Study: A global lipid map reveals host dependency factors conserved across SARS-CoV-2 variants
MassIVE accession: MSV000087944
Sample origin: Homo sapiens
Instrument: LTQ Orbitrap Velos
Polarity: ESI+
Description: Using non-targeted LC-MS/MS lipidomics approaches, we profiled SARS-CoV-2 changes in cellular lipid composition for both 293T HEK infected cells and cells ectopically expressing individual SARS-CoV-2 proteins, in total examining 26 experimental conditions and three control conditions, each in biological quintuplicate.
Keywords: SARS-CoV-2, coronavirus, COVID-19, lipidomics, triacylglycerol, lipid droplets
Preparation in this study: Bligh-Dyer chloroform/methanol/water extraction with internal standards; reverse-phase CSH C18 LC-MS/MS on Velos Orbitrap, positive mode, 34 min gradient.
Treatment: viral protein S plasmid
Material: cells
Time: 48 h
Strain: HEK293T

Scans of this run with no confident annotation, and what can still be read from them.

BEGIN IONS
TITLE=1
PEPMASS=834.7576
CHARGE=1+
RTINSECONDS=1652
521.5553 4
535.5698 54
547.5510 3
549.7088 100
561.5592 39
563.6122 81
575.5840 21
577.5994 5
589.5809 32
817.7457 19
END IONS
Tentative composition C52H100NO6+.

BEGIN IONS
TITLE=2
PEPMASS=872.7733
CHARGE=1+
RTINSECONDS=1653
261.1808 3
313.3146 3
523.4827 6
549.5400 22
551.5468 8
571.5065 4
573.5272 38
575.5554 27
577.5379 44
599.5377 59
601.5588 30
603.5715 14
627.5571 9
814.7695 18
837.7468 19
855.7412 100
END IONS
Tentative composition C55H102NO6+.

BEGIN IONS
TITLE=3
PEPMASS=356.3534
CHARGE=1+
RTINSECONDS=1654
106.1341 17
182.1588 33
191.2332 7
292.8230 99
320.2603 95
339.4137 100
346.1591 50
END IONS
The ion is C22H46NO2+. Much of the strong signal is not assigned to this ion.

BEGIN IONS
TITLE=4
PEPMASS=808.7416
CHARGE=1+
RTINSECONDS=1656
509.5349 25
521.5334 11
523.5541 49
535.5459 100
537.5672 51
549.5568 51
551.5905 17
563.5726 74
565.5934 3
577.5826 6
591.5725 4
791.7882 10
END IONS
The ion is C50H98NO6+. A better scan would help confirm this.

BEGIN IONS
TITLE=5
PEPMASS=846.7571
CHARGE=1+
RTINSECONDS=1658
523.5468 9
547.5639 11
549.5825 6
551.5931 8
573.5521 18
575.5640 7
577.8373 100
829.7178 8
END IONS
Tentative composition C53H100NO6+. Much of the strong signal is not assigned to this ion.

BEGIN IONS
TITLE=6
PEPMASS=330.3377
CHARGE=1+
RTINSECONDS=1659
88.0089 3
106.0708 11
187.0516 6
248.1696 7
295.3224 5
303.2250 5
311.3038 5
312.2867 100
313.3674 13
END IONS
Tentative composition C20H44NO2+. Much of the strong signal is not assigned to this ion.

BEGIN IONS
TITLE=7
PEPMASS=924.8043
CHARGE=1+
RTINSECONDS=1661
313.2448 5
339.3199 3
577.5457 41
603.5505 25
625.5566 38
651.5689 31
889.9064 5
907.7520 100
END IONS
Tentative composition C59H106NO6+.

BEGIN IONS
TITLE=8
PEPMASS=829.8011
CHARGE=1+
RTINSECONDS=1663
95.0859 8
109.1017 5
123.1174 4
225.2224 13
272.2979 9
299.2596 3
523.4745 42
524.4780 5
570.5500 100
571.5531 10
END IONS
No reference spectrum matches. No formula scored well. Fragments with one fitting formula: 109.1017 C8H13+, 95.0859 C7H11+.
